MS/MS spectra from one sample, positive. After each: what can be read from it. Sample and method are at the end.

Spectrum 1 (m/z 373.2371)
peak_list = [(93.070, 100, "C7H9+"), (79.055, 81, "C6H7+"), (131.086, 73, "C10H11+"), (91.055, 68, "C7H7+"), (105.070, 65, "C8H9+"), (119.086, 62, "C9H11+"), (145.101, 56, "C11H13+"), (117.070, 56, "C9H9+"), (107.049, 54, "C7H7O+"), (355.263, 54), (81.070, 54, "C6H9+"), (107.086, 51, "C8H11+"), (149.096, 48, "C10H13O+"), (135.080, 43, "C9H11O+"), (109.065, 42, "C7H9O+"), (121.101, 42, "C9H13+"), (147.080, 42, "C10H11O+"), (95.050, 41, "C6H7O+"), (129.070, 40, "C10H9+"), (95.086, 40, "C7H11+"), (121.065, 38, "C8H9O+"), (143.086, 36, "C11H11+")]
Call: Tentatively Prorenoate, CC12CCC(=O)C=C1C1CC1C1C2CCC2(C)C1CCC2(O)CCC(=O)O or a related isomer (C23H32O4, [M+H]+). RT = 8.7 min.
Candidates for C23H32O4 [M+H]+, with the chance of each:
  Prorenoate, CC12CCC(=O)C=C1C1CC1C1C2CCC2(C)C1CCC2(O)CCC(=O)O: 0.16
  CCC=CCC(O)C=CC=CCC=CC=CC(C=O)CC=CCCOC=O: 0.06
  other: 0.78

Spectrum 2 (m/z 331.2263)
peak_list = [(278.183, 100), (143.086, 86, "C11H11+"), (81.070, 70, "C6H9+"), (137.060, 68, "C8H9O2+"), (131.086, 66, "C10H11+"), (296.194, 60), (117.070, 59, "C9H9+"), (105.070, 59, "C8H9+"), (145.101, 55, "C11H13+"), (91.055, 53, "C7H7+"), (93.070, 52, "C7H9+"), (129.070, 50, "C10H9+"), (119.086, 49, "C9H11+"), (157.101, 48, "C12H13+"), (109.065, 48, "C7H9O+"), (79.055, 47, "C6H7+"), (331.227, 46, "C21H31O3+ (precursor)"), (107.086, 45, "C8H11+"), (95.086, 44, "C7H11+"), (169.101, 43, "C13H13+"), (97.065, 42, "C6H9O+"), (165.127, 42, "C11H17O+")]
Call: C21H31O3+; most likely C21H30O3 as [M+H]+. No structure assigned. RT = 8.7 min

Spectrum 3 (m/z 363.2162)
peak_list = [(81.070, 100, "C6H9+"), (109.065, 94, "C7H9O+"), (363.215, 88, "C21H31O5+ (precursor)"), (105.070, 87, "C8H9+"), (93.070, 84, "C7H9+"), (173.096, 81, "C12H13O+"), (79.055, 77, "C6H7+"), (91.055, 76, "C7H7+"), (131.086, 74, "C10H11+"), (119.086, 74, "C9H11+"), (121.065, 71, "C8H9O+"), (145.101, 69, "C11H13+"), (147.080, 67, "C10H11O+"), (137.060, 65, "C8H9O2+"), (107.050, 65, "C7H7O+"), (149.096, 65, "C10H13O+"), (117.070, 62, "C9H9+"), (161.096, 58, "C11H13O+"), (135.081, 58, "C9H11O+"), (95.086, 57, "C7H11+"), (157.101, 55, "C12H13+"), (95.050, 54, "C6H7O+")]
Call: C21H31O5+; most likely C21H30O5 as [M+H]+. No structure assigned. RT = 8.8 min

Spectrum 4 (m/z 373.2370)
peak_list = [(93.070, 100, "C7H9+"), (79.055, 96, "C6H7+"), (131.086, 88, "C10H11+"), (105.070, 86, "C8H9+"), (81.070, 85, "C6H9+"), (270.243, 85), (91.055, 84, "C7H7+"), (119.086, 74, "C9H11+"), (145.101, 67, "C11H13+"), (117.070, 67, "C9H9+"), (109.065, 62, "C7H9O+"), (107.049, 62, "C7H7O+"), (107.086, 60, "C8H11+"), (129.070, 56, "C10H9+"), (95.086, 52, "C7H11+"), (135.080, 52, "C9H11O+"), (95.050, 51, "C6H7O+"), (143.086, 49, "C11H11+"), (169.101, 48, "C13H13+"), (149.096, 47, "C10H13O+"), (133.101, 47, "C10H13+"), (147.080, 46, "C10H11O+")]
Call: C23H33O4+; most likely C23H32O4 as [M+H]+. No structure assigned. RT = 8.8 min.
Candidates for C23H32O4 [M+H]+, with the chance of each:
  Prorenoate, CC12CCC(=O)C=C1C1CC1C1C2CCC2(C)C1CCC2(O)CCC(=O)O: 0.16
  CCC=CCC(O)C=CC=CCC=CC=CC(C=O)CC=CCCOC=O: 0.06
  other: 0.78

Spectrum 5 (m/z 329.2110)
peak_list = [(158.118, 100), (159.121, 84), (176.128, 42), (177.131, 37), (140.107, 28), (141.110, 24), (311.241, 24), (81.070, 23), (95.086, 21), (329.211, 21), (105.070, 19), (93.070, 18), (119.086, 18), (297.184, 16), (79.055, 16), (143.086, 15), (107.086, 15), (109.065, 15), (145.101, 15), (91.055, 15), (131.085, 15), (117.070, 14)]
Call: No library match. No formula scored well. Small ions: 145.101 C11H13+, 143.086 C11H11+, 140.107 C8H14NO+, 131.085 C10H11+, 119.086 C9H11+, 117.070 C9H9+, 109.065 C7H9O+, 107.086 C8H11+, 105.070 C8H9+, 95.086 C7H11+, 93.070 C7H9+, 91.055 C7H7+, 81.070 C6H9+, 79.055 C6H7+. RT = 8.8 min

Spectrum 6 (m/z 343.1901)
peak_list = [(240.232, 100), (343.189, 32, "C21H27O4+ (precursor)"), (311.164, 30, "C20H23O3+"), (269.153, 30, "C18H21O2+"), (81.070, 18, "C6H9+"), (131.086, 18, "C10H11+"), (93.070, 16, "C7H9+"), (79.055, 16, "C6H7+"), (105.070, 16, "C8H9+"), (91.055, 16, "C7H7+"), (145.101, 16, "C11H13+"), (119.086, 15, "C9H11+"), (95.086, 15, "C7H11+"), (107.086, 14, "C8H11+"), (117.070, 14, "C9H9+"), (143.086, 13, "C11H11+"), (133.101, 13, "C10H13+"), (109.065, 12, "C7H9O+"), (129.070, 12, "C10H9+"), (169.101, 12, "C13H13+"), (121.065, 12, "C8H9O+"), (95.050, 11, "C6H7O+")]
Call: Ion formula probably C21H27O4+. RT = 8.8 min

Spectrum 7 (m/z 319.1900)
peak_list = [(173.096, 100, "C12H13O+"), (81.070, 65, "C6H9+"), (131.086, 64, "C10H11+"), (105.070, 56, "C8H9+"), (109.065, 56, "C7H9O+"), (79.055, 55, "C6H7+"), (93.070, 55, "C7H9+"), (107.049, 53, "C7H7O+"), (149.096, 53, "C10H13O+"), (117.070, 49, "C9H9+"), (121.065, 49, "C8H9O+"), (145.101, 49, "C11H13+"), (319.190, 48, "C19H27O4+ (precursor)"), (91.055, 48, "C7H7+"), (119.086, 42, "C9H11+"), (269.154, 41, "C18H21O2+"), (159.080, 39, "C11H11O+"), (143.086, 38, "C11H11+"), (129.070, 36, "C10H9+"), (157.101, 35, "C12H13+"), (95.050, 34, "C6H7O+"), (107.086, 33, "C8H11+")]
Call: A weak lead: FA 18:6;O2 methyl ester, C19H26O4, [M+H]+. RT = 9.0 min

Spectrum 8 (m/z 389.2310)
peak_list = [(389.231, 100, "C21H34NaO5+ (precursor)"), (109.065, 16, "C7H9O+"), (79.055, 14, "C6H7+"), (93.070, 13, "C7H9+"), (91.055, 13, "C7H7+"), (105.070, 13, "C8H9+"), (81.070, 11, "C6H9+"), (131.086, 11, "C10H11+"), (107.049, 10, "C7H7O+"), (95.050, 10, "C6H7O+"), (119.086, 10, "C9H11+"), (135.080, 9, "C9H11O+"), (147.080, 9, "C10H11O+"), (117.070, 9, "C9H9+"), (145.101, 9, "C11H13+"), (149.096, 8, "C10H13O+"), (129.070, 8, "C10H9+"), (107.086, 8, "C8H11+"), (133.065, 8, "C9H9O+"), (159.080, 8, "C11H11O+"), (161.096, 8, "C11H13O+"), (121.065, 8, "C8H9O+")]
Call: Ion formula probably C21H34NaO5+. This ion alone may not settle the call. RT = 9.0 min

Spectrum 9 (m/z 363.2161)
peak_list = [(109.065, 100, "C7H9O+"), (299.128, 96), (81.070, 96, "C6H9+"), (105.070, 86, "C8H9+"), (91.055, 81, "C7H7+"), (93.070, 80, "C7H9+"), (131.086, 79, "C10H11+"), (79.055, 77, "C6H7+"), (119.086, 75, "C9H11+"), (101.060, 74, "C5H9O2+"), (137.060, 73, "C8H9O2+"), (363.215, 71, "C21H31O5+ (precursor)"), (121.065, 70, "C8H9O+"), (149.096, 69, "C10H13O+"), (147.080, 65, "C10H11O+"), (117.070, 61, "C9H9+"), (145.101, 58, "C11H13+"), (161.096, 56, "C11H13O+"), (135.080, 55, "C9H11O+"), (107.049, 55, "C7H7O+"), (143.086, 54, "C11H11+"), (107.086, 54, "C8H11+")]
Call: C21H31O5+; most likely C21H30O5 as [M+H]+. No structure assigned. RT = 9.1 min

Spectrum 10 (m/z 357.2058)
peak_list = [(240.232, 100), (357.205, 96, "C22H29O4+ (precursor)"), (105.070, 91, "C8H9+"), (93.070, 90, "C7H9+"), (91.055, 89, "C7H7+"), (81.070, 81, "C6H9+"), (117.070, 80, "C9H9+"), (79.055, 77, "C6H7+"), (131.086, 77, "C10H11+"), (109.102, 76, "C8H13+"), (143.086, 74, "C11H11+"), (129.070, 74, "C10H9+"), (107.049, 73, "C7H7O+"), (119.086, 72, "C9H11+"), (147.080, 67, "C10H11O+"), (107.086, 66, "C8H11+"), (145.101, 63, "C11H13+"), (109.065, 61, "C7H9O+"), (95.086, 58, "C7H11+"), (157.101, 57, "C12H13+"), (133.065, 57, "C9H9O+"), (169.101, 56, "C13H13+")]
Call: Ion formula C22H29O4+; adduct and structure open. RT = 9.3 min

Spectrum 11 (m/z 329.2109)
peak_list = [(98.985, 100), (329.212, 60, "C21H29O3+ (precursor)"), (81.070, 59, "C6H9+"), (105.070, 52, "C8H9+"), (93.070, 51, "C7H9+"), (109.065, 48, "C7H9O+"), (131.086, 48, "C10H11+"), (91.055, 47, "C7H7+"), (119.086, 44, "C9H11+"), (145.101, 44, "C11H13+"), (297.185, 43, "C20H25O2+"), (129.070, 42, "C10H9+"), (95.086, 41, "C7H11+"), (143.086, 39, "C11H11+"), (79.055, 37, "C6H7+"), (117.070, 36, "C9H9+"), (133.101, 36, "C10H13+"), (107.086, 35, "C8H11+"), (157.101, 35, "C12H13+"), (147.080, 33, "C10H11O+"), (169.101, 33, "C13H13+"), (183.117, 31, "C14H15+")]
Call: Ion formula C21H29O3+; adduct and structure open. RT = 9.3 min

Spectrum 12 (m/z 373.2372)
peak_list = [(79.055, 100, "C6H7+"), (93.070, 94, "C7H9+"), (81.070, 94, "C6H9+"), (91.055, 93, "C7H7+"), (105.070, 92, "C8H9+"), (131.086, 85, "C10H11+"), (117.070, 81, "C9H9+"), (109.065, 72, "C7H9O+"), (119.086, 69, "C9H11+"), (107.049, 63, "C7H7O+"), (129.070, 62, "C10H9+"), (143.086, 57, "C11H11+"), (145.101, 57, "C11H13+"), (107.086, 56, "C8H11+"), (133.101, 54, "C10H13+"), (95.086, 53, "C7H11+"), (157.101, 52, "C12H13+"), (135.081, 51, "C9H11O+"), (95.050, 51, "C6H7O+"), (121.065, 49, "C8H9O+"), (147.080, 45, "C10H11O+"), (159.080, 45, "C11H11O+")]
Call: Tentatively Prorenoate, CC12CCC(=O)C=C1C1CC1C1C2CCC2(C)C1CCC2(O)CCC(=O)O or a related isomer (C23H32O4, [M+H]+). RT = 9.4 min.
Candidates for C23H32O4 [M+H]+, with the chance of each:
  Prorenoate, CC12CCC(=O)C=C1C1CC1C1C2CCC2(C)C1CCC2(O)CCC(=O)O: 0.16
  CCC=CCC(O)C=CC=CCC=CC=CC(C=O)CC=CCCOC=O: 0.06
  other: 0.78

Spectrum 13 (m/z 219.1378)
peak_list = [(219.138, 100, "C14H19O2+ (precursor)"), (159.117, 21, "C12H15+"), (145.101, 17, "C11H13+"), (187.112, 14, "C13H15O+"), (173.133, 12, "C13H17+"), (177.091, 12, "C11H13O2+"), (131.086, 12, "C10H11+"), (159.080, 11, "C11H11O+"), (204.114, 10, "C13H16O2+•"), (117.070, 10, "C9H9+"), (145.065, 8, "C10H9O+"), (91.055, 7, "C7H7+"), (191.143, 7, "C13H19O+"), (190.099, 6, "C12H14O2+•"), (105.070, 6, "C8H9+"), (119.086, 5, "C9H11+"), (169.101, 4, "C13H13+"), (201.127, 4, "C14H17O+"), (81.070, 4, "C6H9+"), (135.080, 4, "C9H11O+"), (79.055, 4, "C6H7+"), (189.091, 4, "C12H13O2+")]
Call: Ion formula C14H19O2+; adduct and structure open. This scan alone may not settle the call. RT = 9.4 min

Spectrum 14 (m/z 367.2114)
peak_list = [(93.070, 100, "C7H9+"), (79.055, 80, "C6H7+"), (81.070, 77, "C6H9+"), (91.055, 76, "C7H7+"), (119.086, 76, "C9H11+"), (105.070, 75, "C8H9+"), (121.065, 75, "C8H9O+"), (131.086, 68, "C10H11+"), (161.096, 67, "C11H13O+"), (95.086, 67, "C7H11+"), (107.086, 65, "C8H11+"), (135.080, 63, "C9H11O+"), (107.049, 63, "C7H7O+"), (95.050, 62, "C6H7O+"), (149.060, 61, "C9H9O2+"), (147.080, 61, "C10H11O+"), (109.065, 58, "C7H9O+"), (117.070, 58, "C9H9+"), (145.101, 58, "C11H13+"), (133.101, 55, "C10H13+"), (149.096, 51, "C10H13O+"), (143.086, 49, "C11H11+")]
Call: C20H31O6+; most likely C20H30O6 as [M+H]+. No structure assigned. RT = 9.4 min

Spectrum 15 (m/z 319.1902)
peak_list = [(105.070, 100, "C8H9+"), (93.070, 92, "C7H9+"), (81.070, 91, "C6H9+"), (91.055, 91, "C7H7+"), (109.065, 88, "C7H9O+"), (319.189, 85, "C19H27O4+ (precursor)"), (131.086, 84, "C10H11+"), (79.055, 80, "C6H7+"), (287.164, 79, "C18H23O3+"), (269.153, 75, "C18H21O2+"), (119.086, 73, "C9H11+"), (107.086, 71, "C8H11+"), (145.101, 69, "C11H13+"), (241.159, 68, "C17H21O+"), (117.070, 68, "C9H9+"), (149.096, 66, "C10H13O+"), (157.101, 64, "C12H13+"), (129.070, 63, "C10H9+"), (121.065, 63, "C8H9O+"), (143.085, 61, "C11H11+"), (95.086, 59, "C7H11+"), (133.101, 58, "C10H13+")]
Call: C19H27O4+; most likely C19H26O4 as [M+H]+. No structure assigned. RT = 9.6 min

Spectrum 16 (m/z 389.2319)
peak_list = [(389.232, 100, "C23H33O5+ (precursor)"), (93.070, 77, "C7H9+"), (105.070, 76, "C8H9+"), (79.055, 73, "C6H7+"), (107.049, 73, "C7H7O+"), (131.086, 72, "C10H11+"), (91.055, 69, "C7H7+"), (81.070, 64, "C6H9+"), (117.070, 61, "C9H9+"), (109.065, 60, "C7H9O+"), (119.086, 60, "C9H11+"), (129.070, 53, "C10H9+"), (147.080, 52, "C10H11O+"), (143.086, 47, "C11H11+"), (135.080, 46, "C9H11O+"), (95.050, 46, "C6H7O+"), (145.101, 46, "C11H13+"), (161.096, 46, "C11H13O+"), (95.086, 44, "C7H11+"), (121.065, 43, "C8H9O+"), (133.065, 42, "C9H9O+"), (133.101, 42, "C10H13+")]
Call: Ion formula C23H33O5+; adduct and structure open. This scan alone may not settle the call. RT = 9.6 min

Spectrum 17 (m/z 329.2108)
peak_list = [(311.164, 100), (109.065, 55, "C7H9O+"), (215.107, 52, "C14H15O2+"), (173.096, 46, "C12H13O+"), (81.070, 36, "C6H9+"), (107.049, 35, "C7H7O+"), (329.212, 33, "C21H29O3+ (precursor)"), (131.086, 33, "C10H11+"), (105.070, 32, "C8H9+"), (79.055, 31, "C6H7+"), (91.055, 31, "C7H7+"), (155.085, 31, "C12H11+"), (93.070, 30, "C7H9+"), (129.070, 30, "C10H9+"), (169.101, 30, "C13H13+"), (119.086, 29, "C9H11+"), (143.086, 27, "C11H11+"), (195.117, 26, "C15H15+"), (145.101, 25, "C11H13+"), (147.080, 25, "C10H11O+"), (227.107, 24, "C15H15O2+"), (117.070, 24, "C9H9+")]
Call: Ion formula C21H29O3+; adduct and structure open. RT = 9.6 min

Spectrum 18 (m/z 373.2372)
peak_list = [(81.070, 100, "C6H9+"), (93.070, 88, "C7H9+"), (91.055, 84, "C7H7+"), (105.070, 84, "C8H9+"), (131.086, 84, "C10H11+"), (79.055, 76, "C6H7+"), (117.070, 71, "C9H9+"), (145.101, 66, "C11H13+"), (109.065, 66, "C7H9O+"), (119.086, 64, "C9H11+"), (129.070, 64, "C10H9+"), (143.086, 60, "C11H11+"), (169.101, 58, "C13H13+"), (95.086, 56, "C7H11+"), (107.086, 56, "C8H11+"), (107.049, 51, "C7H7O+"), (95.050, 50, "C6H7O+"), (135.080, 50, "C9H11O+"), (157.101, 50, "C12H13+"), (133.101, 49, "C10H13+"), (373.238, 46, "C23H33O4+ (precursor)"), (97.065, 44, "C6H9O+")]
Call: Tentatively Prorenoate, CC12CCC(=O)C=C1C1CC1C1C2CCC2(C)C1CCC2(O)CCC(=O)O or a related isomer (C23H32O4, [M+H]+). RT = 9.8 min.
Candidates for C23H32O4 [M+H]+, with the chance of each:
  Prorenoate, CC12CCC(=O)C=C1C1CC1C1C2CCC2(C)C1CCC2(O)CCC(=O)O: 0.16
  CCC=CCC(O)C=CC=CCC=CC=CC(C=O)CC=CCCOC=O: 0.06
  other: 0.78

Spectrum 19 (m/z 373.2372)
peak_list = [(93.070, 100, "C7H9+"), (91.055, 99, "C7H7+"), (105.070, 97, "C8H9+"), (131.086, 95, "C10H11+"), (79.055, 93, "C6H7+"), (81.070, 88, "C6H9+"), (119.086, 80, "C9H11+"), (117.070, 79, "C9H9+"), (145.101, 65, "C11H13+"), (133.101, 64, "C10H13+"), (109.065, 63, "C7H9O+"), (129.070, 63, "C10H9+"), (143.085, 61, "C11H11+"), (107.086, 61, "C8H11+"), (135.080, 55, "C9H11O+"), (107.049, 55, "C7H7O+"), (157.101, 53, "C12H13+"), (95.086, 53, "C7H11+"), (147.080, 52, "C10H11O+"), (169.101, 49, "C13H13+"), (95.050, 49, "C6H7O+"), (373.238, 46, "C23H33O4+ (precursor)")]
Call: Tentatively Prorenoate, CC12CCC(=O)C=C1C1CC1C1C2CCC2(C)C1CCC2(O)CCC(=O)O or a related isomer (C23H32O4, [M+H]+). RT = 9.9 min.
Candidates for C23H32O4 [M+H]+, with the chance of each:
  Prorenoate, CC12CCC(=O)C=C1C1CC1C1C2CCC2(C)C1CCC2(O)CCC(=O)O: 0.16
  CCC=CCC(O)C=CC=CCC=CC=CC(C=O)CC=CCCOC=O: 0.06
  other: 0.78

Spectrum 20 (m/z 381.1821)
peak_list = [(105.070, 100, "C8H9+"), (119.086, 91, "C9H11+"), (93.070, 89, "C7H9+"), (81.070, 83, "C6H9+"), (157.101, 83, "C12H13+"), (131.086, 83, "C10H11+"), (91.055, 78, "C7H7+"), (79.055, 71, "C6H7+"), (109.065, 70, "C7H9O+"), (117.070, 68, "C9H9+"), (107.086, 67, "C8H11+"), (145.101, 66, "C11H13+"), (129.070, 64, "C10H9+"), (143.086, 63, "C11H11+"), (133.101, 62, "C10H13+"), (147.080, 60, "C10H11O+"), (95.086, 57, "C7H11+"), (161.096, 52, "C11H13O+"), (149.096, 52, "C10H13O+"), (159.081, 52, "C11H11O+"), (95.050, 50, "C6H7O+"), (135.080, 50, "C9H11O+")]
Call: Ion formula probably C22H30KO3+. This ion alone may not settle the call. RT = 9.9 min

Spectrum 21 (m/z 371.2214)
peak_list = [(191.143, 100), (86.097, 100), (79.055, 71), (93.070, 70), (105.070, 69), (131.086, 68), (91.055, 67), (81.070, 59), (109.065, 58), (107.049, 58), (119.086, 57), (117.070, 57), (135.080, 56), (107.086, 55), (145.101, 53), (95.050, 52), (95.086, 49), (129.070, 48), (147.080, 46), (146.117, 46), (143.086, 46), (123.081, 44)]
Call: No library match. No formula scored well. Small ions: 146.117 C7H16NO2+, 145.101 C11H13+, 143.086 C11H11+, 135.080 C9H11O+, 131.086 C10H11+, 129.070 C10H9+, 123.081 C8H11O+, 119.086 C9H11+, 117.070 C9H9+, 109.065 C7H9O+, 107.086 C8H11+, 107.049 C7H7O+, 105.070 C8H9+, 95.086 C7H11+, 95.050 C6H7O+, 93.070 C7H9+, 91.055 C7H7+, 86.097 C5H12N+, 81.070 C6H9+. Possible markers: 91.055 (benzyl or tropylium), 86.097 (leucine or isoleucine immonium). RT = 10.0 min

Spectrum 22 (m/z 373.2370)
peak_list = [(81.070, 100, "C6H9+"), (91.055, 90, "C7H7+"), (131.086, 88, "C10H11+"), (93.070, 77, "C7H9+"), (105.070, 77, "C8H9+"), (117.070, 72, "C9H9+"), (119.086, 70, "C9H11+"), (129.070, 70, "C10H9+"), (79.055, 69, "C6H7+"), (109.065, 69, "C7H9O+"), (133.101, 66, "C10H13+"), (145.101, 60, "C11H13+"), (147.080, 53, "C10H11O+"), (157.101, 52, "C12H13+"), (143.086, 51, "C11H11+"), (169.101, 48, "C13H13+"), (107.086, 46, "C8H11+"), (149.096, 46, "C10H13O+"), (135.080, 43, "C9H11O+"), (161.096, 40, "C11H13O+"), (95.050, 40, "C6H7O+"), (95.086, 40, "C7H11+")]
Call: Tentatively Prorenoate, CC12CCC(=O)C=C1C1CC1C1C2CCC2(C)C1CCC2(O)CCC(=O)O or a related isomer (C23H32O4, [M+H]+). RT = 10.0 min.
Candidates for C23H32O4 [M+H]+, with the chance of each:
  Prorenoate, CC12CCC(=O)C=C1C1CC1C1C2CCC2(C)C1CCC2(O)CCC(=O)O: 0.16
  CCC=CCC(O)C=CC=CCC=CC=CC(C=O)CC=CCCOC=O: 0.06
  other: 0.78

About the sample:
Source given for the study: environmental samples
Acquired on: Q Exactive
Method: IODA acquisition, positive mode
Material: seawater dissolved organic matter
Dataset: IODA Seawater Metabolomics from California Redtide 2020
Tags: DOM, Redtide, California, IODA, DDA, LC-MS/MS
Repository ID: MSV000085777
